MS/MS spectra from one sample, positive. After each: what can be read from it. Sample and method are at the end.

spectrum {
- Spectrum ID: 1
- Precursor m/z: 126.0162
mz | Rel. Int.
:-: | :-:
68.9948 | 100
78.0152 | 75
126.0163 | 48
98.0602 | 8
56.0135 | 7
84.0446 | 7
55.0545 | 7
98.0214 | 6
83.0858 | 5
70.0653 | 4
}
Tentatively 2,2,2-trifluoro-N-methylideneacetamide, C=NC(=O)C(F)(F)F (C3H2F3NO, [M+H]+). tR 4.2 min.
Peaks: 56.0135: C2H2NO+; 68.9948: CF3+; 78.0152: C2H2F2N+; 98.0214: C2H3F3N+; 126.0163: precursor
Possible structures for C3H2F3NO [M+H]+ (probability): 2,2,2-trifluoro-N-methylideneacetamide, C=NC(=O)C(F)(F)F 0.51; something else 0.49

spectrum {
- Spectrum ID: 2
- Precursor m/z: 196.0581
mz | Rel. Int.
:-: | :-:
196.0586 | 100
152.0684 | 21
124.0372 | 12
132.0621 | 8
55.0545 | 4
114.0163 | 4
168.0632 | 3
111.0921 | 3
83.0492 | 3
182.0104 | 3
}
Ion formula probably C7H11NNaO4+. This ion alone may not settle the call. tR 5.2 min.
Peaks: 55.0545: C4H7+; 83.0492: C5H7O+; 114.0163: C2H5NNaO3+; 124.0372: C4H7NNaO2+; 152.0684: C6H11NNaO2+; 168.0632: C6H11NNaO3+; 196.0586: precursor

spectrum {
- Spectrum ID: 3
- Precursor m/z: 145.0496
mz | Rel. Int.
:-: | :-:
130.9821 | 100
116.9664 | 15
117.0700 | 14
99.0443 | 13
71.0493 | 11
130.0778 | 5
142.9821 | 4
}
Ion formula probably C6H9O4+. tR 3.9 min.

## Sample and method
Mass spectrometer: Q Exactive HF
Run details: extract: solid-phase extraction (HLB disk), acetonitrile/water 10:90; material: river surface water; setting: river, Luxembourg monitoring; method: LC-HRMS Q Exactive HF, positive mode
Data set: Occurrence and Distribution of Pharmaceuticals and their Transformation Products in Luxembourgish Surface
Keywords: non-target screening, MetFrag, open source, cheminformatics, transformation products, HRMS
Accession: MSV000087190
